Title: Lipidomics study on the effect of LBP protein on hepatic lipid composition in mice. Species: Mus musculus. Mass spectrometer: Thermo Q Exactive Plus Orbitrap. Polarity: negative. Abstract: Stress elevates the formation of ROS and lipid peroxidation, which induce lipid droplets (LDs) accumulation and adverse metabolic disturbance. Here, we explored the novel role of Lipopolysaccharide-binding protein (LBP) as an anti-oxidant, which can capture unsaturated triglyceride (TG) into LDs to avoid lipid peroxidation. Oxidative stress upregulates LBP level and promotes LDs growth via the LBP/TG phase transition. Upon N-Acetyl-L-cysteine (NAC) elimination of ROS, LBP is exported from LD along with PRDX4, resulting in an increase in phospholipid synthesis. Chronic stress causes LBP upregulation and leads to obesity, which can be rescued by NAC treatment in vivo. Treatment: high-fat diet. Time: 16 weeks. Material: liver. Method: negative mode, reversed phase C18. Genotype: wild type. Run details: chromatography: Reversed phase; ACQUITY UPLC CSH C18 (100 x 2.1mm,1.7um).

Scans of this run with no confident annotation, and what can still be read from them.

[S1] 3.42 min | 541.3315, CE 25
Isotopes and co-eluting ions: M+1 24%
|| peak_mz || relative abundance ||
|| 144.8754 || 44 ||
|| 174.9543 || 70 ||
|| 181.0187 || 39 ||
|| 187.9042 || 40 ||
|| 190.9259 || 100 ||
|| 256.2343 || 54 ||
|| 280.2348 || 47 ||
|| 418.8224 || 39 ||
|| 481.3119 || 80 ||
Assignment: Composition C25H51NO9P-; not identified further. What was isolated is the M+1 isotope of that ion.

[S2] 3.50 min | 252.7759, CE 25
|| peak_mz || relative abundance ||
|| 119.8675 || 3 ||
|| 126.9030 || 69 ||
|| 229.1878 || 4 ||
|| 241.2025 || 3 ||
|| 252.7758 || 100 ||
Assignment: Likely inorganic or metal-containing ion. (p = 0.65)

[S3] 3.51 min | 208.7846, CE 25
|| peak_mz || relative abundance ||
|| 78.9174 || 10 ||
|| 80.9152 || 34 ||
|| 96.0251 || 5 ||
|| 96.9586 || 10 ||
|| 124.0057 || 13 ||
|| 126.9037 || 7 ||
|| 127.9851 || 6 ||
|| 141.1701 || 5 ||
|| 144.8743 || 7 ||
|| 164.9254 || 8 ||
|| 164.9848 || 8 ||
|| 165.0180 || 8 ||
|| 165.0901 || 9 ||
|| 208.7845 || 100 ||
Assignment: Likely inorganic or metal-containing ion. (p = 0.65)

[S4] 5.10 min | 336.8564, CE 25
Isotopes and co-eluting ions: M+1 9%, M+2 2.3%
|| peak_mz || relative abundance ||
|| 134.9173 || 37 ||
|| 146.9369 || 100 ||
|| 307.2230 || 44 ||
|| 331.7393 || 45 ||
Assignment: Likely inorganic or metal-containing ion. (p = 0.65)

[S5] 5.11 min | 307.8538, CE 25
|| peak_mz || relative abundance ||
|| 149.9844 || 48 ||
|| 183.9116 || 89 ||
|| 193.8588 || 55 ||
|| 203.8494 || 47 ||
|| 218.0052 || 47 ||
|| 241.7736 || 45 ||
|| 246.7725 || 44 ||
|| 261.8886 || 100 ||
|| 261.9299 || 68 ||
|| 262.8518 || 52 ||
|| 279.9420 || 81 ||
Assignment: Likely inorganic or metal-containing ion. (p = 0.65)

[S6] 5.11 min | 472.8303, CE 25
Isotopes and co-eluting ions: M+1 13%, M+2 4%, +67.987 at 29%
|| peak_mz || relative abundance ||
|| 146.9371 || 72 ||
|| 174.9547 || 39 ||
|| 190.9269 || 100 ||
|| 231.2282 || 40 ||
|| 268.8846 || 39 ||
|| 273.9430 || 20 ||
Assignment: Likely inorganic or metal-containing ion. (p = 0.80)

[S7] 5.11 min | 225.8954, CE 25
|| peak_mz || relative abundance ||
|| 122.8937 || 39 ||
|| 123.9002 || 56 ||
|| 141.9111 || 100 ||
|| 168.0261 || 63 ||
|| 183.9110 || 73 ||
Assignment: Likely inorganic or metal-containing ion. (p = 0.80)

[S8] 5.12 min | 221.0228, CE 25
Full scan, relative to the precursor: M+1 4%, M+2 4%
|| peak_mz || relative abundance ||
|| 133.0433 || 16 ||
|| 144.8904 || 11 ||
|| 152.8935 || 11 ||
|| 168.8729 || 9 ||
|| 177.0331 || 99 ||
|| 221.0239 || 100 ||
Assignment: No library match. Tentative formulas, best first: C6H9N2O5S- 0.63. Top candidate: [M-H]- of C6H10N2O5S. If C6H9N2O5S-: assigned ions: 177.0331 C5H9N2O3S-, 133.0433 C4H9N2OS-. Mass differences fit CO2 to 177.0331.

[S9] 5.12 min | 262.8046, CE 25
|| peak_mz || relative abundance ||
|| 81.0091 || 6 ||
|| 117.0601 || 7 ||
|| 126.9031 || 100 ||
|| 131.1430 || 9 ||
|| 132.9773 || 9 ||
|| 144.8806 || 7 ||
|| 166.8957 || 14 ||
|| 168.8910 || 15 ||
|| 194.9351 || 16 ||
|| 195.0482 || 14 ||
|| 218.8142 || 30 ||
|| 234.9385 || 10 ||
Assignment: Likely inorganic or metal-containing ion. (p = 0.80)

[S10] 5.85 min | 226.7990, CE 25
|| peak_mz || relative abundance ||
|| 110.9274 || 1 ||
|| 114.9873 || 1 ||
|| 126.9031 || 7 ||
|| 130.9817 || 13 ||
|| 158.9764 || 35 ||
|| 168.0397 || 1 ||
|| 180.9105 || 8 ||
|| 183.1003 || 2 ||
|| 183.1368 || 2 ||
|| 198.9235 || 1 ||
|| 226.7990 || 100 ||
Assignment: Likely inorganic or metal-containing ion. (p = 0.80) The spectrum may be mixed.

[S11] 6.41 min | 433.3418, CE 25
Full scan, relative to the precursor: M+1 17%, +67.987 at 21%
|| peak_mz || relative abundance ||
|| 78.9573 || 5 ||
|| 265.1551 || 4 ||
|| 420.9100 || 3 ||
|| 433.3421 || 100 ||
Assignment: Best ion formula, uncertain: C24H50O4P-.

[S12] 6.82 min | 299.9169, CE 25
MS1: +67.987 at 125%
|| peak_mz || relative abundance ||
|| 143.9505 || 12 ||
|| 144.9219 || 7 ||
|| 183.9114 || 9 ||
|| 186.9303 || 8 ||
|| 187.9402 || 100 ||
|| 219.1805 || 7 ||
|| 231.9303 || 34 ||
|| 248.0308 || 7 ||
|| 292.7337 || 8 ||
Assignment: Likely inorganic or metal-containing ion. (p = 0.80)

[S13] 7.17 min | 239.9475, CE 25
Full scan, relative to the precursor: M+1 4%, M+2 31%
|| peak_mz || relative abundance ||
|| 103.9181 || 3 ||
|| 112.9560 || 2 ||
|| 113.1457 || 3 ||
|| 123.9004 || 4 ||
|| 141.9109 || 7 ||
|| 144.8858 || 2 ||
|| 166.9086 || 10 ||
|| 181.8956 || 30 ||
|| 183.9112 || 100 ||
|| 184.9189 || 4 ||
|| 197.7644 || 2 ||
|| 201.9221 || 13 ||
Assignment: Likely inorganic or metal-containing ion. (p = 0.80)

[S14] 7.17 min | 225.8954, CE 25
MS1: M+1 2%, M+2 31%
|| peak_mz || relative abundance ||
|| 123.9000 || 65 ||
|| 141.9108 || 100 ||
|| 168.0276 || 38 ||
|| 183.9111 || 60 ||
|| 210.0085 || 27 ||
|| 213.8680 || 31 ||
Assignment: Likely inorganic or metal-containing ion. (p = 0.80)

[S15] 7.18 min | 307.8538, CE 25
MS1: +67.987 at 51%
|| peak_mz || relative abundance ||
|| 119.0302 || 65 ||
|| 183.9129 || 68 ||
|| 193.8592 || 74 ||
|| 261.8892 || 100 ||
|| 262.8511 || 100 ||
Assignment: Likely inorganic or metal-containing ion. (p = 0.65)
